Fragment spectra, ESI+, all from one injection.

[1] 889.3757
strong (>30%): 186.0764 [C8H12NO4+] 204.0859 [C8H14NO5+] 233.1486 [C10H21N2O4+] 274.0903
medium (5-30%): 121.0298 126.0562 138.0529 [C5H6N4O+•] 167.0330 [C8H7O4+] 208.0611 215.0521 [C7H9N3O5+•] 292.1011 [C11H18NO8+] 316.1112 [C24H14N+] 366.1396 [C14H24NO10+] 436.2238
ID: Ion formula probably C35H61N4O22+. This scan alone may not settle the call. Retention time: 66 s.

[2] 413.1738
strong (>30%): 162.0913 [C10H12NO+] 202.1223 [C13H16NO+] 204.1380 [C13H18NO+] 232.1329 [C14H18NO2+] 250.1433 [C14H20NO3+]
medium (5-30%): 134.0596 [C8H8NO+] 174.0910 [C11H12NO+] 184.0726 [C9H12O4+•] 188.1057 [C12H14NO+] 189.1128 190.1223 [C12H16NO+] 204.1019 [C12H14NO2+] 214.1219 [C14H16NO+] 251.1459
ID: Ion formula probably C19H29N2O6S+. This scan alone may not settle the call. Retention time: 116 s.

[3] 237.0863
strong (>30%): 120.0435 [C7H6NO+]
medium (5-30%): 92.0488 [C6H6N+] 110.0594 [C6H8NO+] 121.0268 121.0465 162.0547 [C9H8NO2+ (loss of C2H5NO2)] 208.0612
weak (<5%): 83.0527 120.0749 122.0332 135.1073 163.0525
ID: [M+H]+ of C11H12N2O4; best candidate, uncertain: 2-[(4-acetamidobenzoyl)amino]acetic acid, CC(=O)Nc1ccc(C(=O)NCC(=O)O)cc1. Likely class: Benzene and substituted derivatives. This scan alone may not settle the call. Retention time: 99 s.
Possible structures for C11H12N2O4 [M+H]+ (probability): 2-[(4-acetamidobenzoyl)amino]acetic acid, CC(=O)Nc1ccc(C(=O)NCC(=O)O)cc1 0.68 | something else 0.32

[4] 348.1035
strong (>30%): 128.0449 [C4H6N3O2+] 172.0710 [C6H10N3O3+]
medium (5-30%): 101.0234 [C4H5O3+] 113.0226 [C5H5O3+] 126.0777 131.0340 [C5H7O4+] 137.0709 [C7H9N2O+] 141.0175 [C6H5O4+] 154.0623 348.1013 [precursor]
weak (<5%): 85.0277 [C4H5O2+] 98.0464 99.0080 130.0490
ID: [M+H]+ of C12H17N3O9; probably Cc1ncc([N+](=O)[O-])n1CCOC1OC(C(=O)O)C(O)C(O)C1O or a near isomer. Likely class: Organooxygen compounds. Retention time: 41 s.
Possible structures for C12H17N3O9 [M+H]+ (probability): Cc1ncc([N+](=O)[O-])n1CCOC1OC(C(=O)O)C(O)C(O)C1O 0.77 | something else 0.23

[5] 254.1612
strong (>30%): 167.1175 [C9H15N2O+ (loss of C2H5N3O)] 195.1126 [C10H15N2O2+ (loss of CH5N3)]
medium (5-30%): 98.0591 [C5H8NO+] 125.0702 [C6H9N2O+] 194.1280 [C10H16N3O+ (loss of CH4N2O)] 196.1155
weak (<5%): 122.0954 [C8H12N+] 154.0726 168.1205 254.1603 [precursor]
ID: Tentatively Verpacamide A, NC(N)=NCCCC1NC(=O)C2CCCN2C1=O or a related isomer (C11H19N5O2, [M+H]+). Likely class: Carboxylic acids and derivatives. Retention time: 38 s.
Possible structures for C11H19N5O2 [M+H]+ (probability): Verpacamide A, NC(N)=NCCCC1NC(=O)C2CCCN2C1=O 0.68 | something else 0.32

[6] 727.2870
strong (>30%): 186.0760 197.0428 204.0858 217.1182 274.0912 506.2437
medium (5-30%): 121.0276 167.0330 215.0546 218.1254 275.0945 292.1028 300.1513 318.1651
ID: No confident formula. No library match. Retention time: 37 s.

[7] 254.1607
strong (>30%): 195.1127 [C10H15N2O2+ (loss of CH5N3)]
medium (5-30%): 98.0599 [C5H8NO+] 122.0976 125.0714 [C6H9N2O+] 167.1178 [C9H15N2O+ (loss of C2H5N3O)] 196.1135 254.1599 [precursor]
weak (<5%): 84.9604 110.9747 164.9982 167.0192 194.1273 [C10H16N3O+ (loss of CH4N2O)] 198.9388 234.9550
ID: Ion C11H20N5O2+, likely [M+H]+ of C11H19N5O2; structure open. This scan alone may not settle the call. Retention time: 19 s.
Possible structures for C11H19N5O2 [M+H]+ (probability): Verpacamide A, NC(N)=NCCCC1NC(=O)C2CCCN2C1=O 0.25 | something else 0.75

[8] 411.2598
strong (>30%): 213.1227 [C10H17N2O3+]
medium (5-30%): 116.0693 136.0609 [C4H10NO4+] 162.0417 [C8H6N2O2+•] 171.1489 [C9H19N2O+] 214.1256 281.0972
weak (<5%): 126.0568 144.0639 160.0409 231.0956
ID: Tentatively CC(C)C(N)C(=O)NC(C(=O)N1CCCC1C(=O)N1CCCC1C(=O)O)C(C)C or a related isomer (C20H34N4O5, [M+H]+). Likely class: Polypeptides. Retention time: 101 s.
Possible structures for C20H34N4O5 [M+H]+ (probability): CC(C)C(N)C(=O)NC(C(=O)N1CCCC1C(=O)N1CCCC1C(=O)O)C(C)C 0.61 | something else 0.39

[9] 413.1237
strong (>30%): 136.0618 [C5H6N5+]
medium (5-30%): 89.9448 97.0290 [C5H5O2+] 122.0724 125.9981 130.0505 [C5H8NO3+] 137.0610 145.0612 [C5H9N2O3+] 162.0209 [C5H8NO3S+] 180.0103 [C8H6NO2S+] 183.0802 201.0231 [C9H5N4S+] 226.0217 246.1429
ID: Ion C15H21N6O6S+, likely [M+H]+ of C15H20N6O6S; structure open. This scan alone may not settle the call. Retention time: 51 s.
Possible structures for C15H20N6O6S [M+H]+ (probability): CC(=O)NC(CSCC1OC(n2cnc3c(N)ncnc32)C(O)C1O)C(=O)O (in silico) 0.14 | something else 0.86

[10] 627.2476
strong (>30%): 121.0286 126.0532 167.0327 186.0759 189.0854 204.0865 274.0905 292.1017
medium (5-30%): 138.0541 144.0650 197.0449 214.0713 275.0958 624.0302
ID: Small ions: 144.0650 C6H10NO3+. No confident formula. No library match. Retention time: 43 s.

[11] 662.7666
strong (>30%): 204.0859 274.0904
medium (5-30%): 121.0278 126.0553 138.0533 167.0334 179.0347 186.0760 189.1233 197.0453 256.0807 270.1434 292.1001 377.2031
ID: Small ions: 126.0553 C6H8NO2+. No confident formula. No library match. Retention time: 41 s.

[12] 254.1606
strong (>30%): 167.1169 [C9H15N2O+ (loss of C2H5N3O)] 195.1125 [C10H15N2O2+ (loss of CH5N3)]
medium (5-30%): 98.0596 [C5H8NO+] 125.0707 [C6H9N2O+] 154.0729 158.0115 194.1271 196.1134 229.0441 254.1617 [precursor]
weak (<5%): 126.0729 167.0854 168.1219 199.9312
ID: Ion C11H20N5O2+, likely [M+H]+ of C11H19N5O2; structure open. This scan alone may not settle the call. Retention time: 26 s.
Possible structures for C11H19N5O2 [M+H]+ (probability): Verpacamide A, NC(N)=NCCCC1NC(=O)C2CCCN2C1=O 0.28 | something else 0.72

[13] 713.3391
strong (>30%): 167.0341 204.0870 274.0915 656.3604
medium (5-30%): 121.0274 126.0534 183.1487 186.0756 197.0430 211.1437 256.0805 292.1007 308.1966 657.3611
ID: No confident formula. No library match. Retention time: 107 s.

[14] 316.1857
strong (>30%): 215.1379 [C10H19N2O3+]
medium (5-30%): 82.0882 109.0744 113.0321 127.0902 153.1000 156.1038 167.1172 [C9H15N2O+] 169.1322 [C9H17N2O+] 171.1137 183.1121 [C9H15N2O2+] 197.1325 215.0879 247.1217
ID: Ion C14H26N3O5+, likely [M+H]+ of C14H25N3O5; structure open. Retention time: 46 s.

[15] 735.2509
strong (>30%): 174.0575 [C7H12NO2S+] 274.0908 [C11H16NO7+] 307.1100 324.1374
medium (5-30%): 106.0643 [C7H8N+] 160.0447 175.0868 [C10H11N2O+] 189.0682 [C7H13N2O2S+] 209.0898 261.1012 262.0881 290.0917 308.1113 325.1366
ID: Ion formula probably C32H43N6O10S2+. Likely class: Carboxylic acids and derivatives. Retention time: 88 s.
Possible structures for C16H21N3O5S [2M+H]+ (probability): CC1(C)SC(C(NC(=O)C(N)c2ccccc2)C(=O)O)NC1C(=O)O 0.30 | something else 0.70

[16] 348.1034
strong (>30%): 128.0448 [C4H6N3O2+] 172.0706 [C6H10N3O3+]
medium (5-30%): 85.0281 [C4H5O2+] 95.0111 113.0230 [C5H5O3+] 123.0076 126.0783 127.0830 129.0468 131.0335 [C5H7O4+] 137.0723 141.0177 [C6H5O4+] 154.0602 [C6H8N3O2+] 348.1022 [precursor]
ID: [M+H]+ of C12H17N3O9; probably Cc1ncc([N+](=O)[O-])n1CCOC1OC(C(=O)O)C(O)C(O)C1O or a near isomer. Likely class: Organooxygen compounds. Retention time: 40 s.
Possible structures for C12H17N3O9 [M+H]+ (probability): Cc1ncc([N+](=O)[O-])n1CCOC1OC(C(=O)O)C(O)C(O)C1O 0.76 | something else 0.24

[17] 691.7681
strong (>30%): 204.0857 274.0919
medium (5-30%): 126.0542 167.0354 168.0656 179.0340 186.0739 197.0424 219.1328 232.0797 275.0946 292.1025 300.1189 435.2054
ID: Small ions: 168.0656 C8H10NO3+. No confident formula. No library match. Retention time: 54 s.

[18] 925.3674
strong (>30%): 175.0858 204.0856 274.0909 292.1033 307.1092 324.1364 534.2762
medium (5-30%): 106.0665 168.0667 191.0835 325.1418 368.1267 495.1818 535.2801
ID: No confident formula. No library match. Retention time: 94 s.

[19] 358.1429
strong (>30%): 116.0698 [C5H10NO2+] 167.0811 [C8H11N2O2+]
medium (5-30%): 104.0516 [C4H10NS+] 122.0587 [C7H8NO+] 168.0832 195.0768
weak (<5%): 84.0445 [C4H6NO+] 117.0729 139.0862 [C7H11N2O+] 215.0844
ID: Ion C15H24N3O5S+, likely [M+H]+ of C15H23N3O5S; structure open. Retention time: 111 s.
Possible structures (probability): CSCCC(NC(=O)C1CCC(=O)N1)C(=O)N1CCCC1C(=O)O as [M+H]+ (in silico) 0.20 | Glu-Met-Pro, CSCCC(NC(=O)C(N)CCC(=O)O)C(=O)N1CCCC1C(=O)O as [M+H-H2O]+ 0.04 | something else 0.76

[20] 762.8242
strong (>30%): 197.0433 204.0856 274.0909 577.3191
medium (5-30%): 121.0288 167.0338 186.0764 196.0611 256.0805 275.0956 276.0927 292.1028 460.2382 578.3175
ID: No confident formula. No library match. Retention time: 79 s.

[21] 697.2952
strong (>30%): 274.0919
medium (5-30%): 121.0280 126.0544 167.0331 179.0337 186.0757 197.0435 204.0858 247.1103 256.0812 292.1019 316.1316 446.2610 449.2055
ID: Small ions: 126.0544 C6H8NO2+. No confident formula. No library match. Retention time: 100 s.

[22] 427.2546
strong (>30%): 217.1183 [C9H17N2O4+] 314.1702 [C14H24N3O5+]
medium (5-30%): 86.0948 98.0613 126.0549 [C6H8NO2+] 147.0780 167.1193 183.1484 [C10H19N2O+] 184.1530 195.1129 [C10H15N2O2+] 211.1431 [C11H19N2O2+] 218.1216 226.0775 315.1695 [C18H23N2O3+]
ID: Ion formula probably C20H35N4O6+. Retention time: 94 s.
Possible structures for C20H34N4O6 [M+H]+ (probability): CC(C)CC(N)C(=O)N1CCCC1C(=O)N1CCCC1C(=O)NC(C(=O)O)C(C)O (in silico) 0.06 | CCC(C)C(N)C(=O)N1CCCC1C(=O)N1CCCC1C(=O)NC(C(=O)O)C(C)O (in silico) 0.05 | something else 0.89

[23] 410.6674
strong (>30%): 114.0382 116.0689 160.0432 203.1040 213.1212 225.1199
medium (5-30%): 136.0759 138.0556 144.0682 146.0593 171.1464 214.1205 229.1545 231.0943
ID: Small ions: 136.0759 C8H10NO+. Often a marker: 136.0759 (tyrosine immonium); isomers are possible. No confident formula. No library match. Retention time: 98 s.

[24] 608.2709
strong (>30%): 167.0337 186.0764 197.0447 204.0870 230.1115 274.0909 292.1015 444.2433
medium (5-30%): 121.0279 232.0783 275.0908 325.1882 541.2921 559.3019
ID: No confident formula. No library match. Retention time: 55 s.

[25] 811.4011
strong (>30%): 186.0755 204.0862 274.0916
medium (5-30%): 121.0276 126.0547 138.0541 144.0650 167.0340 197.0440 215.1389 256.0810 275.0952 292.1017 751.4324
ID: Small ions: 144.0650 C6H10NO3+, 126.0547 C6H8NO2+. No confident formula. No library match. Retention time: 112 s.

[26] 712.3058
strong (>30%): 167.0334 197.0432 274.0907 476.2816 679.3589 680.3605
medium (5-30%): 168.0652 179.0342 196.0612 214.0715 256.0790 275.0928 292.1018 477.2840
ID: Small ions: 168.0652 C8H10NO3+. No confident formula. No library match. Retention time: 50 s.

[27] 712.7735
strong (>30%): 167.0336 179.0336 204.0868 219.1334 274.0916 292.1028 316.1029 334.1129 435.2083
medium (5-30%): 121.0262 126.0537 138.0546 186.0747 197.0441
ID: Small ions: 138.0546 C7H8NO2+. No confident formula. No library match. Retention time: 95 s.

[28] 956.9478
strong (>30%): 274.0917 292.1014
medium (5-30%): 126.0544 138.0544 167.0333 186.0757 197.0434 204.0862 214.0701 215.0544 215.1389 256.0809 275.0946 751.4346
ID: Small ions: 138.0544 C7H8NO2+, 126.0544 C6H8NO2+. No confident formula. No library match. Retention time: 110 s.

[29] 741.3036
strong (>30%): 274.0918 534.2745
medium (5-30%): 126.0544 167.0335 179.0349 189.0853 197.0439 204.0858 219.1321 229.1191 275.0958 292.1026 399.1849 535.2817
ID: Small ions: 126.0544 C6H8NO2+. No confident formula. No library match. Retention time: 91 s.

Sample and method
Sample origin: Mus musculus
MS platform: impact
Material: feces
Genotype: ApoE knockout
Study: ApoE-Knockout Mice Hypoxia Antibiotics
Keywords: Fecal, Mouse, Hypoxia
MassIVE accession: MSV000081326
